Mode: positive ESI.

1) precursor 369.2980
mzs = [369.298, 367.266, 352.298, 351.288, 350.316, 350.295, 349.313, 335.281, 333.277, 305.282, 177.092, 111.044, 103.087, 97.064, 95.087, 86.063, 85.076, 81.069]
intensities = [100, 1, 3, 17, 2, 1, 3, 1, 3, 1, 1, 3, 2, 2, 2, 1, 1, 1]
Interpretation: The ion is C20H42NaO4+. This ion alone may not settle the call. Elutes at 430 s.

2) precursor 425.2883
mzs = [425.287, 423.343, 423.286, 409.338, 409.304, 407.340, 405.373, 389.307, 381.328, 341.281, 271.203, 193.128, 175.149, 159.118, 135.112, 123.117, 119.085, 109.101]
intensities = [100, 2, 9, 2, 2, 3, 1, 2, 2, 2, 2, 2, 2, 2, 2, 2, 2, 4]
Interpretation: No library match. No confident formula. Low-mass fragments fit 123.117 C9H15+, 119.085 C9H11+, 109.101 C8H13+. Elutes at 430 s.

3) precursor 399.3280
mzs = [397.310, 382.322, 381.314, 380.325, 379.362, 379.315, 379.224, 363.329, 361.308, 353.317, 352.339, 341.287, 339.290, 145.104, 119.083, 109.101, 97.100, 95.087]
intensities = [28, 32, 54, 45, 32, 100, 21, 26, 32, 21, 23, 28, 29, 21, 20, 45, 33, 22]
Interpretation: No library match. No confident formula. Low-mass fragments fit 109.101 C8H13+. Elutes at 431 s.

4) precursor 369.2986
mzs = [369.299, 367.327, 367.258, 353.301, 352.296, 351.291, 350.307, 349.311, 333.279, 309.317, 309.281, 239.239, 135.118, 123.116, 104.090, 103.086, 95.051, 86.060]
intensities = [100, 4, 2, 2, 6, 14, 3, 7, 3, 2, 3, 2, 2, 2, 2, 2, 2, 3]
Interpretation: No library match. No confident formula. Low-mass fragments fit 123.116 C9H15+, 103.086 C4H11N2O+, 86.060 C4H8NO+. Elutes at 432 s.

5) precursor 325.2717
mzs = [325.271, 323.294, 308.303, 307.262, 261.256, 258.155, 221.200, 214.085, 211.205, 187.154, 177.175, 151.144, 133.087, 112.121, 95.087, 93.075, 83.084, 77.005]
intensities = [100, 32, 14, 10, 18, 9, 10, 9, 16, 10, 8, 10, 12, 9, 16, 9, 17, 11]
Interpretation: The ion is C18H38NaO3+. This ion alone may not settle the call. Elutes at 433 s.

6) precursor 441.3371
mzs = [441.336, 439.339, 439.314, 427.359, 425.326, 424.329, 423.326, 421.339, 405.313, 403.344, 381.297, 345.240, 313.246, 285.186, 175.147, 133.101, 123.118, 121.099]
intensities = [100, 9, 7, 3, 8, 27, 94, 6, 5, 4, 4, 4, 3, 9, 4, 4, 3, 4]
annotation = ["C29H45O3+ (precursor)", "", "", "", "", "", "C29H43O2+ loss of H2O", "", "C29H41O+ loss of 2 H2O", "", "", "", "", "", "", "C10H13+", "", ""]
Interpretation: C29H45O3+; most likely C29H44O3 as [M+H]+. No structure assigned. Confidence 0.72. Elutes at 433 s.

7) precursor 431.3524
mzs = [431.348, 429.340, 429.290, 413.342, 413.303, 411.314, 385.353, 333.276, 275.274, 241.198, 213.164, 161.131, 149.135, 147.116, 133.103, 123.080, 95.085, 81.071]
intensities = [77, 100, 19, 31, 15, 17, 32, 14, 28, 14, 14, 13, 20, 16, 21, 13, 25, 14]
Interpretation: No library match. No confident formula. Losses from the precursor: H2O to 413.342. Low-mass fragments fit 147.116 C11H15+, 95.085 C7H11+. Elutes at 434 s.

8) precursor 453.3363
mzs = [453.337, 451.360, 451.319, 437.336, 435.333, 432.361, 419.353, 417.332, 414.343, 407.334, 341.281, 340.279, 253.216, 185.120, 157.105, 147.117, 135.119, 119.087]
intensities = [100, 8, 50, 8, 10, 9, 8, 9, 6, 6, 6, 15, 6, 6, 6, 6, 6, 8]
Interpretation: The ion is C30H45O3+. Elutes at 434 s.

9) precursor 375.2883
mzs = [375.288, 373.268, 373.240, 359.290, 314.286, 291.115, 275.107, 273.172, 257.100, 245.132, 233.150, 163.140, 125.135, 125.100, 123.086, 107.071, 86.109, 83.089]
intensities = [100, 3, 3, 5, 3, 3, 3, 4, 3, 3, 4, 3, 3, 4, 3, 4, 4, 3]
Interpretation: Tentative composition C22H40NaO3+. This ion alone may not settle the call. Elutes at 434 s.

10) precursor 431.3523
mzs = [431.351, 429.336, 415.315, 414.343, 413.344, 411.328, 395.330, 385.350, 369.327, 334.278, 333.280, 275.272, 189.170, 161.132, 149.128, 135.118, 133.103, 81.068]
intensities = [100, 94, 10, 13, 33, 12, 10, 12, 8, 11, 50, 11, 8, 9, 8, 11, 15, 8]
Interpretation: Tentative composition C28H47O3+. Elutes at 435 s.

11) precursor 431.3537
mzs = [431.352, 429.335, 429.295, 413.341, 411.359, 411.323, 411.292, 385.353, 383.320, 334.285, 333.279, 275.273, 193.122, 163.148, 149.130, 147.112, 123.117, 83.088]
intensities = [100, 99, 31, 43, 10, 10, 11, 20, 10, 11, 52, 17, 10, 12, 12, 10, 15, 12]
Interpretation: The ion is C28H47O3+. This scan alone may not settle the call. Elutes at 436 s.

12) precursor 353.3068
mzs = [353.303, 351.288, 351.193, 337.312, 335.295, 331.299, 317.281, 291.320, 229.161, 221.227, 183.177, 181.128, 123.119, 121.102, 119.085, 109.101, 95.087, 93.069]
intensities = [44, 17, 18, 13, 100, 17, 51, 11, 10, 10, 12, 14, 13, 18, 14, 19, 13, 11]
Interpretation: The ion is C22H41O3+. This scan alone may not settle the call. Elutes at 437 s.

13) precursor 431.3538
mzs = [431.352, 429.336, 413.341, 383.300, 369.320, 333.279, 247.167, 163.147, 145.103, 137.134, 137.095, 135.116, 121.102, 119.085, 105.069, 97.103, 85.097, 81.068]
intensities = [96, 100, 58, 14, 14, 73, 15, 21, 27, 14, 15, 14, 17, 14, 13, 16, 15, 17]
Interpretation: The ion is C28H47O3+. This scan alone may not settle the call. Elutes at 437 s.

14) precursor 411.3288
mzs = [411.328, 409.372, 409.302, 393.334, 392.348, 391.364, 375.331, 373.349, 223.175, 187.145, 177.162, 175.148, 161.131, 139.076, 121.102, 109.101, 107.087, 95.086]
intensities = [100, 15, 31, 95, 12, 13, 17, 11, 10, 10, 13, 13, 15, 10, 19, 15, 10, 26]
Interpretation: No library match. No confident formula. Low-mass fragments fit 161.131 C12H17+, 109.101 C8H13+, 95.086 C7H11+. Elutes at 438 s.

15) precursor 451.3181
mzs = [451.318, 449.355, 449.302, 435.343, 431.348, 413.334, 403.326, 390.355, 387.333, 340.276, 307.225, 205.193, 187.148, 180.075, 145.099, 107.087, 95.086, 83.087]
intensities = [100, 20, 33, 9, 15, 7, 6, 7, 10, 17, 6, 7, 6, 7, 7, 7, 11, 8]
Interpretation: Tentative composition C28H44NaO3+. Elutes at 438 s.
